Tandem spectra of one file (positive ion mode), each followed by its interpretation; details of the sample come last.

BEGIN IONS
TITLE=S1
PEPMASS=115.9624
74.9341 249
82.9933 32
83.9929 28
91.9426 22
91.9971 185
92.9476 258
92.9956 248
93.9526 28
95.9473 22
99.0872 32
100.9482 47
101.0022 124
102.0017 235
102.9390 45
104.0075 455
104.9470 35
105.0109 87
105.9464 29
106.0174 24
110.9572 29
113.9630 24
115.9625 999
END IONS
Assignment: Reads as inorganic or metal-containing ion. A better scan would help confirm this. Observed at 882 s.

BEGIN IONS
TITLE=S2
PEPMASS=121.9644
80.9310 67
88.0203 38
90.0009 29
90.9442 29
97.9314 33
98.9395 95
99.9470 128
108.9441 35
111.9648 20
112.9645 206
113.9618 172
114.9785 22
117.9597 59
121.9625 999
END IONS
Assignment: Reads as inorganic or metal-containing ion. Observed at 882 s.

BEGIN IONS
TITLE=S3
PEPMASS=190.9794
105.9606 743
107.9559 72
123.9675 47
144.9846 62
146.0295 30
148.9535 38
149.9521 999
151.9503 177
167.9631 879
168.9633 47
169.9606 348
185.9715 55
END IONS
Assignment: Reads as inorganic or metal-containing ion. Observed at 884 s.

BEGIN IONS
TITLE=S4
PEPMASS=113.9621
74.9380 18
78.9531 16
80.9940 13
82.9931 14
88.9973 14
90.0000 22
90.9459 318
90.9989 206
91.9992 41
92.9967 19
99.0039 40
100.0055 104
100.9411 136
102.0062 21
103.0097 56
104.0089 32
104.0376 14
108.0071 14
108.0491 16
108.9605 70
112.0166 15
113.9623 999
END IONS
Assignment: Reads as inorganic or metal-containing ion. A better scan would help confirm this. Observed at 886 s.

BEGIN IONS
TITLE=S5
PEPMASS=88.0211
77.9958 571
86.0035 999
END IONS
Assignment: Composition C3H6NS+; not identified further. A better scan would help confirm this. Observed at 889 s.

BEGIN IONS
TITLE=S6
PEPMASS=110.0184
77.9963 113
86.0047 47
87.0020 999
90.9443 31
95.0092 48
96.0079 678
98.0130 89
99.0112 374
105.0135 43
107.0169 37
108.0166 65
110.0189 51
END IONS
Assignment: Probably not a sample metabolite as such: magnesium adduct ion, MgC2H7O2Na+. Observed at 891 s.

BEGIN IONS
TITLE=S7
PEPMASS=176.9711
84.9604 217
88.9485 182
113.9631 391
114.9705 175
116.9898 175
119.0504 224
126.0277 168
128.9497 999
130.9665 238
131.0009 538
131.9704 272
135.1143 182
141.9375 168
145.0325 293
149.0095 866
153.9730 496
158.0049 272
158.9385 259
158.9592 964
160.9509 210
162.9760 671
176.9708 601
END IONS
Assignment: Ion formula probably CH7O6P2+. Much of the strong signal is not assigned to this ion. Observed at 891 s.

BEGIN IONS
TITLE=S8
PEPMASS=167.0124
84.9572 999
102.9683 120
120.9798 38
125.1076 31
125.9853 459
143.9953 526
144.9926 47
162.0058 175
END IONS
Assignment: Reads as inorganic or metal-containing ion. Observed at 892 s.

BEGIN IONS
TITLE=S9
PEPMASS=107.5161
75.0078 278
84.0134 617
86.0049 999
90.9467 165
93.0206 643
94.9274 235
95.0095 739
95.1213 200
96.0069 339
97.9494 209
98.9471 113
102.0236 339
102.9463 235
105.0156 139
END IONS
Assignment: No annotation. Observed at 893 s.

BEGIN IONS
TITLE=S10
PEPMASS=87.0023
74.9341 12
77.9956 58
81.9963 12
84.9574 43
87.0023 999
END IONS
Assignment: Reads as inorganic or metal-containing ion. A better scan would help confirm this. Observed at 897 s.

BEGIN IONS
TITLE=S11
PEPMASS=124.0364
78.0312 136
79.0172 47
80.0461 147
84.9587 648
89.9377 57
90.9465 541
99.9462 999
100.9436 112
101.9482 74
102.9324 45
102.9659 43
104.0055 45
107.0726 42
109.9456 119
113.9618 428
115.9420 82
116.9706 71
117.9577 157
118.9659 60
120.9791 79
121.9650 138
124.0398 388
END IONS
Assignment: Reads as inorganic or metal-containing ion. Observed at 899 s.

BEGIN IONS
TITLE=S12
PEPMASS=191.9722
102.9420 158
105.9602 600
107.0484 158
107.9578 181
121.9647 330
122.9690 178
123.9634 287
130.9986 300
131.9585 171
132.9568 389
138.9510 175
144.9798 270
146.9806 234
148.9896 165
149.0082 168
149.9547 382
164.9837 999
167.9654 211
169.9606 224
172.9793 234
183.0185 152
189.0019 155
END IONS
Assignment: Reads as inorganic or metal-containing ion. Observed at 899 s.

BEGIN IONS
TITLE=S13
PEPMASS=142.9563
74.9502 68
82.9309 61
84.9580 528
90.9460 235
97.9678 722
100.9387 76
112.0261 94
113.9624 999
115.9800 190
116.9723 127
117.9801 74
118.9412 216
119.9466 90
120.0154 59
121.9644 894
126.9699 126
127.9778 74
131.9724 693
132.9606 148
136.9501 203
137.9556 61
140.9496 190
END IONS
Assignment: Reads as inorganic or metal-containing ion. Observed at 900 s.

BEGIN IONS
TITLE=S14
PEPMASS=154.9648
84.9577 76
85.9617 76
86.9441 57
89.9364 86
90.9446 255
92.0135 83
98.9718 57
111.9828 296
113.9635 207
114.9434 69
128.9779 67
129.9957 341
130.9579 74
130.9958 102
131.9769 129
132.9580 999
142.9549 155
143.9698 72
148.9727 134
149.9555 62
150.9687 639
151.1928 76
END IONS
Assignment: Reads as inorganic or metal-containing ion. Observed at 900 s.

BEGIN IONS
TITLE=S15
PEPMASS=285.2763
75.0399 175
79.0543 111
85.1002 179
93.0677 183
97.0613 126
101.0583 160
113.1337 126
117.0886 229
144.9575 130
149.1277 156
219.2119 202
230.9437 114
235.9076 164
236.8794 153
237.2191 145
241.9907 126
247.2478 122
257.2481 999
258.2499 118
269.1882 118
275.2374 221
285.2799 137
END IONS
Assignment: Low-mass fragments fit 85.1002 C6H13+, 79.0543 C6H7+. Observed at 901 s.

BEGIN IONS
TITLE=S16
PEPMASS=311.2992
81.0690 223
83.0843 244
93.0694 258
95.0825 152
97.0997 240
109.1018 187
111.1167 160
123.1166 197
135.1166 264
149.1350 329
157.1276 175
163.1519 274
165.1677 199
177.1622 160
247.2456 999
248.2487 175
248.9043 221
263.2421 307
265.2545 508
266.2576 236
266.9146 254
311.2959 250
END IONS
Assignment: Low-mass fragments fit 111.1167 C8H15+, 93.0694 C7H9+, 81.0690 C6H9+. Observed at 901 s.

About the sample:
Source: Mus musculus
Instrument: maXis
Preparation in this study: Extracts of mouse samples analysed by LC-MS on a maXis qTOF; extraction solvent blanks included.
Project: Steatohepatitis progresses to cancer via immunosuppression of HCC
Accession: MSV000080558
